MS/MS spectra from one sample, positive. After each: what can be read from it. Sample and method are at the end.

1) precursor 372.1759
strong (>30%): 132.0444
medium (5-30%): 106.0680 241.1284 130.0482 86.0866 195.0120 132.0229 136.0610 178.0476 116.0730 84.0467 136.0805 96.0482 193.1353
No formula scored well. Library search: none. Eluted at 2.9 min.

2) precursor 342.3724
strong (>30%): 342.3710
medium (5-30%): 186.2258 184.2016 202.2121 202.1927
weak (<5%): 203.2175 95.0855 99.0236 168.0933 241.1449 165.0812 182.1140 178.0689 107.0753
The ion is C22H48NO+. A better scan would help confirm this. Eluted at 6.7 min.

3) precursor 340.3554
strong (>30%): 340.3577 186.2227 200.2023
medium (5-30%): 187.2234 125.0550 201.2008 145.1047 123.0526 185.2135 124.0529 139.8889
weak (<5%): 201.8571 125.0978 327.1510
Ion formula probably C22H46NO+. The call may need more than this one scan. Eluted at 7.0 min.

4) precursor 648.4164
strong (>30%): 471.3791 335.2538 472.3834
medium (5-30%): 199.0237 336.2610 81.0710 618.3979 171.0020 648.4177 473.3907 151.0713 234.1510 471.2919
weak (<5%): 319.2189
Ion formula probably C35H60NaO9+. The selected precursor is its M+1 isotope peak. Confidence 0.56. Eluted at 7.9 min.

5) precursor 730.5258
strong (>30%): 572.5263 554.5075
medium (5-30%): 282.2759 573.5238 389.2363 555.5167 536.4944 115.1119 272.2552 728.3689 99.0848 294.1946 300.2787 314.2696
Small ions: 115.1119 C7H15O+. No formula scored well. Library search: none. Eluted at 9.9 min.

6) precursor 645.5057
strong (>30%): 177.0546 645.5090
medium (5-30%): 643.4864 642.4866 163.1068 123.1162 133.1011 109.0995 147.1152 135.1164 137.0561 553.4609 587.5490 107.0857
Small ions: 163.1068 C6H15N2O3+, 135.1164 C10H15+, 133.1011 C10H13+, 123.1162 C9H15+, 107.0857 C8H11+. No formula scored well. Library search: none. Eluted at 10.2 min.

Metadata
Organism or sample type: Mus musculus
MS platform: maXis
Study design: Mouse fecal samples were collected longitudinally before and after antibiotic treatment, with mice gavaged with different bile acids. The design follows each mouse over time: pre-antibiotic, during treatment, and recovery.
Preparation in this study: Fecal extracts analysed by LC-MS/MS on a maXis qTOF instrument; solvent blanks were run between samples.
Method: maXis qTOF, LC-MS/MS
Material: feces
Treatment: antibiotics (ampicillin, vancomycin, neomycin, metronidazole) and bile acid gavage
Time: 48 hours
Project: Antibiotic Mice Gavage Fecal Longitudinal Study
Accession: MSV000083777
